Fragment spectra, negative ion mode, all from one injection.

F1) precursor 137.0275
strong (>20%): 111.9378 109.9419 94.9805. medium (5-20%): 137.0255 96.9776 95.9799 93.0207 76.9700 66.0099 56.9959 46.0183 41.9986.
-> Reads as inorganic or metal-containing ion. Estimated probability 0.80. The spectrum may be mixed. Elutes at 7.6 min. Energy setting: 30.

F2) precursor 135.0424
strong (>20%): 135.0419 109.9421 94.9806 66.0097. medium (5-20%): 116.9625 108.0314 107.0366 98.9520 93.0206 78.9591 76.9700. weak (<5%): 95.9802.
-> Tentative composition C4H3N6-. The spectrum may be mixed. Elutes at 7.6 min. Energy setting: 30.

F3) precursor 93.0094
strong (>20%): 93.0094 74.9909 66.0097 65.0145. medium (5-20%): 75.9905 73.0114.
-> Ion C4HN2O-, likely [M-H]- of C4H2N2O; structure open. The spectrum may be mixed. Elutes at 7.6 min. Energy setting: 30.

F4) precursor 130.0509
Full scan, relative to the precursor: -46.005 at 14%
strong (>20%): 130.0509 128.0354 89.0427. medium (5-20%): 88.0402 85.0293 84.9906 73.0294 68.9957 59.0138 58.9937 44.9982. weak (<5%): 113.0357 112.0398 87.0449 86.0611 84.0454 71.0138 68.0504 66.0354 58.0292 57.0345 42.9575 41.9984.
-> Ion formula C5H8NO3-; adduct and structure open. Elutes at 7.6 min. Energy setting: 30.

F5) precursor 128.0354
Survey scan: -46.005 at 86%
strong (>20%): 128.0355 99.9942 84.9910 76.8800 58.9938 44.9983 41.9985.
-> Tentative composition C5H6NO3-. Much of the strong signal is not assigned to this ion. Elutes at 7.6 min. Energy setting: 30.

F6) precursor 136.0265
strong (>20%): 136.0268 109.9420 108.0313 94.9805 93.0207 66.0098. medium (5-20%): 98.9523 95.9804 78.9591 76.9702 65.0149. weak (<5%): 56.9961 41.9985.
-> Precursor loses HNCO to 93.0207. The spectrum may be mixed. Elutes at 7.6 min. Energy setting: 30.

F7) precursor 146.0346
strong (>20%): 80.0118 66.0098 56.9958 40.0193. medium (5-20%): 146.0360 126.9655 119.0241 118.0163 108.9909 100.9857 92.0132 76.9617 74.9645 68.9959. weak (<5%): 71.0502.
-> Small ions: 40.0193 C2H2N-. The spectrum may be mixed. Elutes at 7.6 min. Energy setting: 30.

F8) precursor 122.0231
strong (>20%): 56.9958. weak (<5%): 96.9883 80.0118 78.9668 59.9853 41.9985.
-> Tentative composition C6H4NO2-. Much of the strong signal is not assigned to this ion. The spectrum may be mixed. Elutes at 7.6 min. Energy setting: 30.

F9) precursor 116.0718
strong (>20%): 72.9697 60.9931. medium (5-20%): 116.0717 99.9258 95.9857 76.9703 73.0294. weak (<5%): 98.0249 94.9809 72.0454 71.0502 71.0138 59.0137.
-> Tentative composition C5H10NO2-. Much of the strong signal is not assigned to this ion. The spectrum may be mixed. Elutes at 7.6 min. Energy setting: 30.

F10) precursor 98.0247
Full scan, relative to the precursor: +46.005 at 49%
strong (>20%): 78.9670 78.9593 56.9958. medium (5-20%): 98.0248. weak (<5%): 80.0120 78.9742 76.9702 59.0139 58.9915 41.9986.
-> Ion C4H4NO2-, likely [M-H]- of C4H5NO2; structure open. Much of the strong signal is not assigned to this ion. Elutes at 7.6 min. Energy setting: 30.

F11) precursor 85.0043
strong (>20%): 85.0042 [C2HN2O2- (precursor)] 44.9982 [CHO2- (CN2 lost)]. medium (5-20%): 66.0868.
-> Ion formula C2HN2O2-; adduct and structure open. A better scan would help confirm this. Estimated probability 0.91. The spectrum may be mixed. Elutes at 7.6 min. Energy setting: 30.

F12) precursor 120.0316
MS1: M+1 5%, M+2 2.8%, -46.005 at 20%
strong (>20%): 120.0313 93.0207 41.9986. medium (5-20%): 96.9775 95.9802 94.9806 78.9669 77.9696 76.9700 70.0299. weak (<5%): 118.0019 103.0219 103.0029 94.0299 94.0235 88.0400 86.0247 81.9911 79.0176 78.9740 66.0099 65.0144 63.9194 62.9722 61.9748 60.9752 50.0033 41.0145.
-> Ion formula C4H2N5-; adduct and structure open. Elutes at 7.6 min. Energy setting: 30.

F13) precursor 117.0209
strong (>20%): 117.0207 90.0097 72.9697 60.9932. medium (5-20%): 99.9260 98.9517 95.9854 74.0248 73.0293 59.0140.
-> Small ions: 73.0293 C3H5O2-, 59.0140 C2H3O2-. The spectrum may be mixed. Elutes at 7.6 min. Energy setting: 30.

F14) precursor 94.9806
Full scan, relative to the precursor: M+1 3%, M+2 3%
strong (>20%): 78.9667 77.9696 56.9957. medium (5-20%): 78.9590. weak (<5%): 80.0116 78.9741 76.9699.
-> Tentative composition CH3O3S-. The call may need more than this one scan. Much of the strong signal is not assigned to this ion. Elutes at 7.6 min. Energy setting: 30.

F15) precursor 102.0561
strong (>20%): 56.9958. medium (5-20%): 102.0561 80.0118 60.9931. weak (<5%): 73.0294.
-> Ion C4H8NO2-, likely [M-H]- of C4H9NO2; structure open. Much of the strong signal is not assigned to this ion. Elutes at 7.7 min. Energy setting: 30.

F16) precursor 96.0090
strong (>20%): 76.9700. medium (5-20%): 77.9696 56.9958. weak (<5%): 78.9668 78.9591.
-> Tentative composition C4H2NO2-. Much of the strong signal is not assigned to this ion. The spectrum may be mixed. Elutes at 7.7 min. Energy setting: 30.

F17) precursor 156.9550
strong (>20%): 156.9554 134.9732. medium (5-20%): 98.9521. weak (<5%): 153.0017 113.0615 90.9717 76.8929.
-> Reads as inorganic or metal-containing ion. Estimated probability 0.80. Elutes at 7.7 min. Energy setting: 30.

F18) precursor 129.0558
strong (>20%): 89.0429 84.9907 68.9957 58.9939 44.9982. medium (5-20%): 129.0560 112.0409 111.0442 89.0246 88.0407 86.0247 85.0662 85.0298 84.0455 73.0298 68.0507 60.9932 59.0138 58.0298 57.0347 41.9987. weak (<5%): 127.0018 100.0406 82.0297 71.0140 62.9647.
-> Ion formula C6H9O3-; adduct and structure open. Much of the strong signal is not assigned to this ion. The spectrum may be mixed. Elutes at 7.7 min. Energy setting: 30.

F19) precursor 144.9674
strong (>20%): 56.9958 [F3- (C3HClO lost)]. medium (5-20%): 144.9675 [C3HClF3O- (precursor)] 100.9856 80.0119 60.9931 40.0193. weak (<5%): 108.9910 74.9646 [C2ClO- (CHF3 lost)] 68.9962 66.0099.
-> Tentative composition C3HClF3O-. The call may need more than this one scan. Estimated probability 0.71. The spectrum may be mixed. Elutes at 7.7 min. Energy setting: 30.
Candidates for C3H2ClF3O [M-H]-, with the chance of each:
  3-chloro-1,1,1-trifluoropropan-2-one, O=C(CCl)C(F)(F)F (44%)
  something else (56%)

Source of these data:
Mass spectrometer: Thermo Orbitrap Exploris 120
Run type: pooled QC
Sample: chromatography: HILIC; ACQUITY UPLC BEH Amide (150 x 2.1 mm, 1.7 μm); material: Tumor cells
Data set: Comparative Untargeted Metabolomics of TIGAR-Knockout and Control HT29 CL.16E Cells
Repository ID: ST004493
